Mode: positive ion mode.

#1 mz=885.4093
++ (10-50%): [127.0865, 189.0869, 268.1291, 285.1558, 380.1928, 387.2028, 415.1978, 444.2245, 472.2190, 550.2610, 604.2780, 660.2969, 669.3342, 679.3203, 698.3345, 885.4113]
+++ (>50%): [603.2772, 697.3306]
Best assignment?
By mass alone: 127.0865 C6H11N2O+. Retention 142 s.

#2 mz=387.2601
+ (<10%): [102.0550, 116.0706, 119.0897, 129.0658, 129.1024, 136.0758, 142.9481, 198.1318, 225.1233 [C11H17N2O3+], 229.1190, 229.1549, 243.1342 [C11H19N2O4+], 318.0620, 324.1926, 342.2025, 346.0564]
++ (10-50%): [197.1284 [C10H17N2O2+]]
+++ (>50%): [118.0862 [C5H12NO2+]]
What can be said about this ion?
Ion formula probably C18H35N4O5+. Retention 160 s.

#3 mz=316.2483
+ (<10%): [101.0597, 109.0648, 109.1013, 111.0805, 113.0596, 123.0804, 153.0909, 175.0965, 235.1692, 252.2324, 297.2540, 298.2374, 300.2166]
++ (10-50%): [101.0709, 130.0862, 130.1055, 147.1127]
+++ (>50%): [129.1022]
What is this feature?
Ion formula C17H34NO4+; adduct and structure open. Much of the strong signal is not assigned to this ion. Retention 288 s.

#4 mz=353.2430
+ (<10%): [101.0598, 113.0599, 123.0805, 124.0562, 131.0702, 165.0635 [C6H10N2NaO2+], 166.0475 [C6H9NNaO3+], 179.1065, 209.0786, 248.9005, 253.1774 [C13H26NaO3+], 266.9124, 308.2196, 337.2184]
++ (10-50%): [335.2308 [C17H32N2NaO3+ (H2O lost)], 336.2147 [C17H31NNaO4+ (NH3 lost)]]
+++ (>50%): [123.0529 [C4H8N2NaO+], 353.2406 [C17H34N2NaO4+ precursor]]
Identity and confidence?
Ion C17H34N2NaO4+, likely [M+Na]+ of C17H34N2O4; structure open. Another ion of the same compound would help confirm this. Retention 297 s.

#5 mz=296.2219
+ (<10%): [107.0855 [C8H11+], 119.0856 [C9H11+], 121.1009 [C9H13+], 123.0803 [C8H11O+], 125.0961 [C8H13O+], 135.1169 [C10H15+], 137.0960 [C9H13O+], 149.0961 [C10H13O+], 151.1116 [C10H15O+], 161.1322 [C12H17+], 165.1275 [C11H17O+], 232.9267, 250.2169 [C16H28NO+ (CH2O2 lost)], 250.9384, 268.1331, 277.2154]
++ (10-50%): [101.0710]
+++ (>50%): [296.2221 [C17H30NO3+ precursor]]
What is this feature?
Ion formula probably C17H30NO3+. Retention 297 s.

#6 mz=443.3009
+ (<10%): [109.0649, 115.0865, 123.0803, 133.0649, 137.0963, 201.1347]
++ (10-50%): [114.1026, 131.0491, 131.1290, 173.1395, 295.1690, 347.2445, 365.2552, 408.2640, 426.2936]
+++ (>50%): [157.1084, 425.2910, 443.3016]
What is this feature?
Tentative formulas, best first: C25H39N4O3+, score 0.84. The first would be C25H38N4O3 as [M+H]+. If C25H39N4O3+: main product ions: 425.2910 C25H37N4O2+, 408.2640 C25H34N3O2+, 365.2552 C19H33N4O3+, 347.2445 C19H31N4O2+, 295.1690 C20H23O2+, 201.1347 C8H17N4O2+, 173.1395 C7H17N4O+, 157.1084 C6H13N4O+, 137.0963 C9H13O+, 133.0649 C9H9O+, 131.1290 C5H15N4+, 131.0491 C9H7O+, 123.0803 C8H11O+, 115.0865 C5H11N2O+, 114.1026 C5H12N3+, 109.0649 C7H9O+. Neutral losses: H2O to 425.2910, H2O + NH3 to 408.2640, C6H6 to 365.2552. Retention 310 s.

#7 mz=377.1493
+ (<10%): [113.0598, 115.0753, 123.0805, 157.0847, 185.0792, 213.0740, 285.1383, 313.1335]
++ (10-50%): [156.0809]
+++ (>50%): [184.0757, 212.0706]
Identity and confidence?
Tentative formulas, best first: C14H25N4O6S+, score 0.29. By mass alone: 156.0809 C11H10N+. Retention 335 s.

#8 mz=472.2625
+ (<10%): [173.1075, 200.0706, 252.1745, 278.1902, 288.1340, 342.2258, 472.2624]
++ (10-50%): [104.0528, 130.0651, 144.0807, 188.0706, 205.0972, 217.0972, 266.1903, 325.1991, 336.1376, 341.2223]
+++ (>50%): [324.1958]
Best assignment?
Tentative formulas, best first: C26H38N3O3S+, score 0.81. The first would be C26H37N3O3S as [M+H]+. If C26H38N3O3S+: fragments: 341.2223 C21H29N2O2+, 336.1376 C16H22N3O3S+, 324.1958 C21H26NO2+, 217.0972 C12H13N2O2+, 205.0972 C11H13N2O2+, 200.0706 C12H10NO2+, 188.0706 C11H10NO2+, 173.1075 C11H13N2+, 144.0807 C10H10N+, 130.0651 C9H8N+, 104.0528 C4H10NS+. Retention 362 s.

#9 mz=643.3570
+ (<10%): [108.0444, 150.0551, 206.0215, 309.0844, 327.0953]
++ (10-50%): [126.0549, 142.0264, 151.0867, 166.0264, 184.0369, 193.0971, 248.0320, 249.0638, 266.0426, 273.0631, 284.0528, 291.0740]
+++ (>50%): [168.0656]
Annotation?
By mass alone: 168.0656 C8H10NO3+, 151.0867 C8H11N2O+, 126.0549 C6H8NO2+, 108.0444 C6H6NO+. Retention 399 s.

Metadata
Species: Mucilaginibacter sp. OK098
Instrument: Q Exactive
Material: culture supernatant
Method: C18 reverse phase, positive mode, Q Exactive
Medium: R2A
Extract: methanol-water (1:1)
Strain: Mucilaginibacter sp. OK098
Project: Populus trees 153 microbial isolates
Tags: Populus tree, Plant-microbiome
